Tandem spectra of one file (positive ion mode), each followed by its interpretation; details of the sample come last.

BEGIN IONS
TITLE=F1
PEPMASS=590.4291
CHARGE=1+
133.087 100
291.234 73 C19H31O2+
247.207 45 C17H27O+
165.092 30 C10H13O2+
177.113 26
121.065 22 C8H9O+
209.119 13 C12H17O3+
147.081 11 C10H11O+
273.224 7
447.262 6 C22H39O9+
335.258 6
191.109 5 C12H15O2+
149.097 5 C10H13O+
221.139 4
131.071 4
163.113 4
573.397 3
531.252 3
193.124 3
END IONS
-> Tentatively CCCCCCCCCc1ccc(OCCOCCOCCOCCOCCOCCOCCOCCO)cc1 or a related isomer (C31H56O9, [M+NH4]+). Estimated probability 0.52. Eluted at 6.7 min.
Candidates for C31H56O9 [M+NH4]+, with the chance of each: CCCCCCCCCc1ccc(OCCOCCOCCOCCOCCOCCOCCOCCO)cc1, p=32%; CCCCCCC(C)(C)c1ccc(OCCOCCOCCOCCOCCOCCOCCOCCO)cc1, p=6%; CCC(C)CCC(CC)c1ccc(OCCOCCOCCOCCOCCOCCOCCOCCO)cc1, p=4%; CCCCC(CCCC)c1ccc(OCCOCCOCCOCCOCCOCCOCCOCCO)cc1, p=4%; CCCCCC(C)(CC)c1ccc(OCCOCCOCCOCCOCCOCCOCCOCCO)cc1, p=3%; other, p=51%

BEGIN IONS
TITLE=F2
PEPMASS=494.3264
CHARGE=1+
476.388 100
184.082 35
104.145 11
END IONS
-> Composition C24H49NO7P+; not identified further. Much of the strong signal is not assigned to this ion. Eluted at 6.7 min.

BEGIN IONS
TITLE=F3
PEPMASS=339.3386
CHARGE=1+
84.082 100 C5H10N+
114.059 28
321.335 19
266.289 14
270.332 3
END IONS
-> Composition C21H43N2O+; not identified further. This scan alone may not settle the call. Estimated probability 0.93. Eluted at 6.8 min.

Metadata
Species: Homo sapiens
Instrument: LTQ Orbitrap Velos
Study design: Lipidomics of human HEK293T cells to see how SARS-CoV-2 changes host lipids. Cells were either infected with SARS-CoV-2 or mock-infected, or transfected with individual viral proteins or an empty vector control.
Run details: strain: HEK293T; material: cells; time: 48 h; treatment: viral protein ORF3a plasmid
Project: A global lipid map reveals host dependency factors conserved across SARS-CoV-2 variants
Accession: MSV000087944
